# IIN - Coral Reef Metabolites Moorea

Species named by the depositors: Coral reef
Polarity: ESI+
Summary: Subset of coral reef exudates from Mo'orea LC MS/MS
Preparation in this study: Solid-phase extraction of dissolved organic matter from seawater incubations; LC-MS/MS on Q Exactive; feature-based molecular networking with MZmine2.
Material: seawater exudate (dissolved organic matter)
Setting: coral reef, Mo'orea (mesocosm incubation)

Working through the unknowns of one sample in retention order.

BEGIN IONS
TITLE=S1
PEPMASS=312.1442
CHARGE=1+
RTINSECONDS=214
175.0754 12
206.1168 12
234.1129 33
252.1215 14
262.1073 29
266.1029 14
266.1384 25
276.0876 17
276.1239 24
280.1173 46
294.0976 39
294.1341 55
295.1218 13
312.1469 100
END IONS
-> Losses from the precursor: H2O to 294.1341, CH4O to 280.1173, 2 H2O to 276.1239, CH2O2 to 266.1384. No formula scored well. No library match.

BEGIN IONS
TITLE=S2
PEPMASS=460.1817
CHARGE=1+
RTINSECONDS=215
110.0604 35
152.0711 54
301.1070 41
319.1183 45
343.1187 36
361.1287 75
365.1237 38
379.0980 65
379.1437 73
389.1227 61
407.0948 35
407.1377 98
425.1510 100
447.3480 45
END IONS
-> Composition C20H30NO11+; not identified further. Confidence 0.99.
Peak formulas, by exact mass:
  152.0711 C8H10NO2+
  301.1070 C17H17O5+
  319.1183 C17H19O6+
  343.1187 C19H19O6+
  361.1287 C19H21O7+ loss of CH9NO4
  365.1237 C18H21O8+ loss of C2H9NO3
  389.1227 C20H21O8+ loss of H9NO3

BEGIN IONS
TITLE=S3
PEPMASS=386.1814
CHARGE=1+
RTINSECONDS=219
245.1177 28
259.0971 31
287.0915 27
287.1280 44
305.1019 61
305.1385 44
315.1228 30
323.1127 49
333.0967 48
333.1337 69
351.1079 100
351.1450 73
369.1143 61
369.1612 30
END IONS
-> Likely formula C18H24O8 ([M+NH4]+, ion C18H28NO8+). Confidence 0.98.
Peak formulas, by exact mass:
  245.1177 C15H17O3+
  259.0971 C15H15O4+
  287.0915 C16H15O5+ loss of C2H13NO3
  287.1280 C17H19O4+ loss of CH9NO4
  305.1019 C16H17O6+ loss of C2H11NO2
  305.1385 C17H21O5+ loss of CH7NO3
  315.1228 C18H19O5+ loss of H9NO3
  323.1127 C16H19O7+ loss of C2H9NO
  333.1337 C18H21O6+ loss of 2 H2O + NH3
  351.1450 C18H23O7+ loss of H2O + NH3

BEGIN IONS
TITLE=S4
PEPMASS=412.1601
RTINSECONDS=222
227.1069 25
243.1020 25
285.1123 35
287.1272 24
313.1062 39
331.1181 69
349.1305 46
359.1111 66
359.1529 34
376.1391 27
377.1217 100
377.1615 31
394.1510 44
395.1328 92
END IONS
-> Losses from the precursor: NH3 to 395.1328, H2O + NH3 to 377.1217, 2 H2O to 376.1391. No formula scored well. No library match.

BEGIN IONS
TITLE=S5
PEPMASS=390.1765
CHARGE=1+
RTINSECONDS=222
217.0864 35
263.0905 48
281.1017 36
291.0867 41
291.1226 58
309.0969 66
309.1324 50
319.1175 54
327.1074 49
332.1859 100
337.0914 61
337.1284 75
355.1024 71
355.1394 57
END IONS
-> Composition C17H28NO9+; not identified further. Confidence 0.99.
Peak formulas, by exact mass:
  281.1017 C14H17O6+
  291.0867 C15H15O6+ loss of C2H13NO3
  291.1226 C16H19O5+ loss of CH9NO4
  309.0969 C15H17O7+ loss of C2H11NO2
  319.1175 C17H19O6+ loss of H9NO3
  327.1074 C15H19O8+ loss of C2H9NO
  337.1284 C17H21O7+ loss of 2 H2O + NH3
  355.1394 C17H23O8+ loss of H2O + NH3

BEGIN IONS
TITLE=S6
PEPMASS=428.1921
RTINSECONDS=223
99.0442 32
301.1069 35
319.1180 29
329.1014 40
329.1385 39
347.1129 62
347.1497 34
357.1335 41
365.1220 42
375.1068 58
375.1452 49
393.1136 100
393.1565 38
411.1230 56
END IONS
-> Likely formula C20H26O9 ([M+NH4]+, ion C20H30NO9+). Confidence 0.95.
Peak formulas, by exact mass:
  99.0442 C5H7O2+
  301.1069 C17H17O5+
  319.1180 C17H19O6+
  329.1014 C18H17O6+ loss of C2H13NO3
  329.1385 C19H21O5+ loss of CH9NO4
  347.1129 C18H19O7+ loss of C2H11NO2
  347.1497 C19H23O6+ loss of CH7NO3
  357.1335 C20H21O6+ loss of H9NO3
  375.1452 C20H23O7+ loss of 2 H2O + NH3

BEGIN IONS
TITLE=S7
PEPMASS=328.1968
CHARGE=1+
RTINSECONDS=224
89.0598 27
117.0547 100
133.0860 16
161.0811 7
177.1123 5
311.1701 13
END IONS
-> [M+NH4]+ of C13H26O8, probably COC(=O)COCCOCCOCCOCCOCCO. Confidence 0.73.
Chance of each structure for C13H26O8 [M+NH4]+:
  COC(=O)COCCOCCOCCOCCOCCO, p=73%
  something else, p=27%
Peak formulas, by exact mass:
  89.0598 C4H9O2+
  117.0547 C5H9O3+
  133.0860 C6H13O3+
  161.0811 C7H13O4+
  177.1123 C8H17O4+
  311.1701 C13H27O8+ loss of NH3

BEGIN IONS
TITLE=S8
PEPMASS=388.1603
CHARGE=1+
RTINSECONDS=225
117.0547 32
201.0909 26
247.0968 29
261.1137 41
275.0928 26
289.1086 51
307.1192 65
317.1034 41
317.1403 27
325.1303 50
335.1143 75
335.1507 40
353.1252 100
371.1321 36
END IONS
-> Likely formula C17H22O9 ([M+NH4]+, ion C17H26NO9+).

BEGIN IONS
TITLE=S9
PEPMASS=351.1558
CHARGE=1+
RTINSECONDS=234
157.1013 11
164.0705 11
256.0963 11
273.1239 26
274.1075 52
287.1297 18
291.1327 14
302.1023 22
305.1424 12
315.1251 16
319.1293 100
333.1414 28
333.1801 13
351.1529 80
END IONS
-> Losses from the precursor: CH4O to 319.1293. Candidate ion formulas, none certain: C17H23N2O6+, score 0.79. The first would be C17H22N2O6 as [M+H]+. Assuming C17H23N2O6+: assigned ions: 319.1293 C16H19N2O5+, 302.1023 C16H16NO5+, 274.1075 C15H16NO4+, 273.1239 C15H17N2O3+, 256.0963 C15H14NO3+, 164.0705 C9H10NO2+, 157.1013 C12H13+. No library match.

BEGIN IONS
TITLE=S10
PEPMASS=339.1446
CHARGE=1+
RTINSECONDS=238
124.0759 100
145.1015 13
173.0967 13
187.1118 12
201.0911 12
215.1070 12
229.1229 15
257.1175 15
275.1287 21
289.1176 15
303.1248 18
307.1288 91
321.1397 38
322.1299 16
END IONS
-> Losses from the precursor: CH2O2 + H2O to 275.1287. Fragments with one fitting formula: 145.1015 C11H13+, 124.0759 C7H10NO+. No formula scored well. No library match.

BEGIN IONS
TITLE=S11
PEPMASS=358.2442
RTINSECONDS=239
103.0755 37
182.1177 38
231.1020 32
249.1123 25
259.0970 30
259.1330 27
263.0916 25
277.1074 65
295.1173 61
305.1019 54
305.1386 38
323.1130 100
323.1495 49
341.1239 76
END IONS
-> Composition C15H36NO8+; not identified further. Some main peaks are unassigned, so the spectrum may be mixed.

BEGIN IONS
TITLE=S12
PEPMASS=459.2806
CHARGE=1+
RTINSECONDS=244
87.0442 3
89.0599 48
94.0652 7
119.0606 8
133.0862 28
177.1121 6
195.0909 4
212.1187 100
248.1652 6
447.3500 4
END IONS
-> Composition C20H43O11+; not identified further.

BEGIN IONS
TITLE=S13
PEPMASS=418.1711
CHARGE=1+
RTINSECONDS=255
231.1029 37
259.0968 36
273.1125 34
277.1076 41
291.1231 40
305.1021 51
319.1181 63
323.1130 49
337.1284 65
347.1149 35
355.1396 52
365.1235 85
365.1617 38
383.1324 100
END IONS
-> Likely formula C18H24O10 ([M+NH4]+, ion C18H28NO10+). Confidence 0.94.
Peak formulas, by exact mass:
  259.0968 C15H15O4+
  273.1125 C16H17O4+
  277.1076 C15H17O5+
  291.1231 C16H19O5+
  305.1021 C16H17O6+
  319.1181 C17H19O6+ loss of CH9NO4
  323.1130 C16H19O7+ loss of C2H9NO3
  337.1284 C17H21O7+ loss of CH7NO3
  355.1396 C17H23O8+ loss of CH5NO2
  365.1235 C18H21O8+ loss of 2 H2O + NH3

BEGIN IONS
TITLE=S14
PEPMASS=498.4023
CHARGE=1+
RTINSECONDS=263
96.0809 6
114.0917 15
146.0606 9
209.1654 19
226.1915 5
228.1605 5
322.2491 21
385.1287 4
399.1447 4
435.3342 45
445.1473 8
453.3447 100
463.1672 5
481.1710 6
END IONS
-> Losses from the precursor: C2H7N to 453.3447. Fragments with one fitting formula: 114.0917 C6H12NO+, 96.0809 C6H10N+. No formula scored well. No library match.

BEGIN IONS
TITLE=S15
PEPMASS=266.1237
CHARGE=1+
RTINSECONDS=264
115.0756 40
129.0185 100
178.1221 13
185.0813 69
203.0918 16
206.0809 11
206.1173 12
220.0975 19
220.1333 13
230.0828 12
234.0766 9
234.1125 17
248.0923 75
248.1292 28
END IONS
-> Tentative composition C10H20NO7+. This spectrum alone may not be enough to confirm it. Confidence 0.59.
Peak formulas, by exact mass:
  115.0756 C6H11O2+
  129.0185 C5H5O4+
  185.0813 C9H13O4+ loss of CH7NO3
  203.0918 C9H15O5+ loss of CH5NO2

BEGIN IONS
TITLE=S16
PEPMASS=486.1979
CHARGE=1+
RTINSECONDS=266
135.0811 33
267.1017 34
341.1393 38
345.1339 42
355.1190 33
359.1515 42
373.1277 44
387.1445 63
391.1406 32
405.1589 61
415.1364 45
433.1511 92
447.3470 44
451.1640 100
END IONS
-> Likely formula C22H28O11 ([M+NH4]+, ion C22H32NO11+). Confidence 0.94.
Peak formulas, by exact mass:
  135.0811 C9H11O+
  267.1017 C17H15O3+
  341.1393 C20H21O5+
  345.1339 C19H21O6+
  355.1190 C20H19O6+
  373.1277 C20H21O7+
  387.1445 C21H23O7+ loss of CH9NO4
  391.1406 C20H23O8+ loss of C2H9NO3
  433.1511 C22H25O9+ loss of 2 H2O + NH3

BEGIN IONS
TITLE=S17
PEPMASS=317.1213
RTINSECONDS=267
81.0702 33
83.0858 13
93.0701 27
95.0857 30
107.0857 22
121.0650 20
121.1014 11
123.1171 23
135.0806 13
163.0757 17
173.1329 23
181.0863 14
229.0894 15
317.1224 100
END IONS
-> Tentative composition C12H22NaO8+. Another ion of the same compound would help confirm this. Confidence 0.60.
Peak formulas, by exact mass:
  81.0702 C6H9+
  83.0858 C6H11+
  93.0701 C7H9+
  95.0857 C7H11+
  107.0857 C8H11+
  121.0650 C8H9O+
  121.1014 C9H13+
  123.1171 C9H15+
  135.0806 C9H11O+
  163.0757 C10H11O2+
  181.0863 C10H13O3+
  317.1224 C12H22NaO8+ (precursor)

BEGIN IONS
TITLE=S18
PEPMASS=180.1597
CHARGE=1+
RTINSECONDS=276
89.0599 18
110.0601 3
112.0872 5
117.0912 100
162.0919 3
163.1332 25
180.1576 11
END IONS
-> Tentatively Diethylene glycol diethyl ether, CCOCCOCCOCC (C8H18O3, [M+NH4]+). Confidence 0.53.
Chance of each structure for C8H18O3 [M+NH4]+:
  Diethylene glycol diethyl ether, CCOCCOCCOCC, p=53%
  2,2-diethoxy-1-methoxypropane, CCOC(C)(COC)OCC, p=11%
  1,1,2-triethoxyethane, CCOCC(OCC)OCC, p=3%
  1,1-diethoxy-2-methoxypropane, CCOC(OCC)C(C)OC, p=3%
  something else, p=30%
Peak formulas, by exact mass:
  89.0599 C4H9O2+ loss of C4H13NO
  117.0912 C6H13O2+ loss of C2H9NO
  163.1332 C8H19O3+ loss of NH3
  180.1576 C8H22NO3+ (precursor)

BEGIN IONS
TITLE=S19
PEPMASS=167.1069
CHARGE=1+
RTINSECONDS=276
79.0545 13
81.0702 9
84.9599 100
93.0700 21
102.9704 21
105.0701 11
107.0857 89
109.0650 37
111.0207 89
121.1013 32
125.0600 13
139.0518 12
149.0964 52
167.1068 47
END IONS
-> Composition C10H15O2+; not identified further. Confidence 1.00.
Peak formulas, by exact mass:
  79.0545 C6H7+ loss of C4H8O2
  81.0702 C6H9+ loss of C4H6O2
  93.0700 C7H9+ loss of C3H6O2
  105.0701 C8H9+ loss of C2H6O2
  107.0857 C8H11+ loss of C2H4O2
  109.0650 C7H9O+ loss of C3H6O
  121.1013 C9H13+ loss of CH2O2
  125.0600 C7H9O2+ loss of C3H6
  149.0964 C10H13O+ loss of H2O
  167.1068 C10H15O2+ (precursor)

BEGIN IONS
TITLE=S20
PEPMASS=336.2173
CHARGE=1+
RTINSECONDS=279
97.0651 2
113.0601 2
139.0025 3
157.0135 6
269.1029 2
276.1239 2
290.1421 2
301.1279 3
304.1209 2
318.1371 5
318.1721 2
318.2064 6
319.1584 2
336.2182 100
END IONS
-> Tentative composition C19H30NO4+. Confidence 0.80.
Peak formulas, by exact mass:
  97.0651 C6H9O+
  113.0601 C6H9O2+
  318.2064 C19H28NO3+ loss of H2O
  336.2182 C19H30NO4+ (precursor)

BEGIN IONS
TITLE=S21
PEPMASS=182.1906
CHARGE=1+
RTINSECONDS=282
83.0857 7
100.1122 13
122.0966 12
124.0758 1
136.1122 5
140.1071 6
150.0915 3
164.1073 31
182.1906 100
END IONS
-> Composition C12H24N+; not identified further.

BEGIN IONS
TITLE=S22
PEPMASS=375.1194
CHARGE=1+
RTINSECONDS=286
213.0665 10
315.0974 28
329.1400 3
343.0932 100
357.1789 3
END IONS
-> Losses from the precursor: CH4O to 343.0932, C2H4O2 to 315.0974, C6H10O5 to 213.0665. Candidate ion formulas, none certain: C18H19N2O7+, score 0.65. The first would be C18H18N2O7 as [M+H]+. Assuming C18H19N2O7+: main product ions: 343.0932 C17H15N2O6+, 315.0974 C16H15N2O5+, 213.0665 C12H9N2O2+. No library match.

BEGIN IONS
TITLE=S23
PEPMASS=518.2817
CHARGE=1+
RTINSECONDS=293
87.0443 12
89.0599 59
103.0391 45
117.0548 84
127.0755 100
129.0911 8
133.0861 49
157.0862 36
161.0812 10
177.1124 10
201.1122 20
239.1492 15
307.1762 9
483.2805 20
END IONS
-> Tentative composition C21H44NO13+. Confidence 0.69.
Peak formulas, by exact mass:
  87.0443 C4H7O2+
  89.0599 C4H9O2+
  103.0391 C4H7O3+
  117.0548 C5H9O3+
  127.0755 C7H11O2+
  129.0911 C7H13O2+
  133.0861 C6H13O3+
  157.0862 C8H13O3+
  161.0812 C7H13O4+
  177.1124 C8H17O4+
  201.1122 C10H17O4+
  239.1492 C10H23O6+
  307.1762 C14H27O7+

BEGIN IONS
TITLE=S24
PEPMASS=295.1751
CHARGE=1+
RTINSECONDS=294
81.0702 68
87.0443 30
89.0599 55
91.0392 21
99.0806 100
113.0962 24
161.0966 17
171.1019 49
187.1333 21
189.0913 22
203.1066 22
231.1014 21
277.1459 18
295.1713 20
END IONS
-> Fragments with one fitting formula: 113.0962 C7H13O+, 99.0806 C6H11O+, 91.0392 C3H7O3+, 89.0599 C4H9O2+, 87.0443 C4H7O2+, 81.0702 C6H9+. Possible markers: 89.0599 (polyethylene glycol unit). Candidate ion formulas, none certain: C13H27O7+, score 0.37. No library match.

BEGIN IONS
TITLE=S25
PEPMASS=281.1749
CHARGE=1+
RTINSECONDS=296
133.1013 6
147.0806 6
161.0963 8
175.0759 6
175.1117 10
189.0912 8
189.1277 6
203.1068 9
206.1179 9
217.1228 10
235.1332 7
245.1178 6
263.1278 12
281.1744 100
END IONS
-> Composition C16H25O4+; not identified further. Confidence 0.97.
Peak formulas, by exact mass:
  133.1013 C10H13+
  147.0806 C10H11O+
  161.0963 C11H13O+
  175.1117 C12H15O+
  189.1277 C13H17O+ loss of C3H8O3
  203.1068 C13H15O2+ loss of C3H10O2
  217.1228 C14H17O2+ loss of C2H8O2
  235.1332 C14H19O3+ loss of C2H6O
  281.1744 C16H25O4+ (precursor)

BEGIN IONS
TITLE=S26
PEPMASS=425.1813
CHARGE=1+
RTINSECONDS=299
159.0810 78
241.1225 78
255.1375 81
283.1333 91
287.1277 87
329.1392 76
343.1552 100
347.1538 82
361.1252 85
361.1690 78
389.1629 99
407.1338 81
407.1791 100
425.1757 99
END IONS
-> Tentative composition C21H29O9+. Confidence 0.61.
Peak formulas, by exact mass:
  159.0810 C11H11O+
  241.1225 C16H17O2+
  255.1375 C17H19O2+
  283.1333 C18H19O3+
  287.1277 C17H19O4+
  329.1392 C19H21O5+ loss of C2H8O4
  343.1552 C20H23O5+ loss of CH6O4

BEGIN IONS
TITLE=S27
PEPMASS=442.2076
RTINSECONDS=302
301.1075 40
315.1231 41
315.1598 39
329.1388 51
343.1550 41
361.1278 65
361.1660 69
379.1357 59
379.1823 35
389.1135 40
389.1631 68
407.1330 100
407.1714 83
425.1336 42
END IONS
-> Composition C21H32NO9+; not identified further. Confidence 0.99.
Peak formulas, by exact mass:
  315.1231 C18H19O5+
  315.1598 C19H23O4+
  329.1388 C19H21O5+
  343.1550 C20H23O5+ loss of CH9NO4
  361.1278 C19H21O7+ loss of C2H11NO2
  361.1660 C20H25O6+ loss of CH7NO3
  407.1714 C21H27O8+ loss of H2O + NH3

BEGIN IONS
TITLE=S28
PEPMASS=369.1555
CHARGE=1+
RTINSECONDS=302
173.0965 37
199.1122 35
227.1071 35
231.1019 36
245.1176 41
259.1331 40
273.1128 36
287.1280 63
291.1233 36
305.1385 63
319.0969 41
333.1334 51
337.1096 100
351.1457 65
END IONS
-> Losses from the precursor: H2O to 351.1457, 2 H2O to 333.1334, CH2O2 + H2O to 305.1385. No formula scored well. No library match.

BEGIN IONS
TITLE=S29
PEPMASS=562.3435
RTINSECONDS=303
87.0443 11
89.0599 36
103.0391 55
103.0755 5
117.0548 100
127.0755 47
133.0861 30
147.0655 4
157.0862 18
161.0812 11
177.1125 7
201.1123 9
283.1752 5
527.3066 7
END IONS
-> Likely formula C24H48O13 ([M+NH4]+, ion C24H52NO13+). This scan alone may not settle the call. Confidence 0.81.
Chance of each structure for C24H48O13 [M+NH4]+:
  COC(=O)CCOCCOCCOCCOCCOCCOCCOCCOCCOCCOCCO, p=38%
  something else, p=62%
Peak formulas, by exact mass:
  87.0443 C4H7O2+
  89.0599 C4H9O2+
  103.0391 C4H7O3+
  103.0755 C5H11O2+
  117.0548 C5H9O3+
  127.0755 C7H11O2+
  133.0861 C6H13O3+
  147.0655 C6H11O4+
  157.0862 C8H13O3+
  161.0812 C7H13O4+
  177.1125 C8H17O4+
  201.1123 C10H17O4+
  283.1752 C12H27O7+
  527.3066 C24H47O12+ loss of H2O + NH3
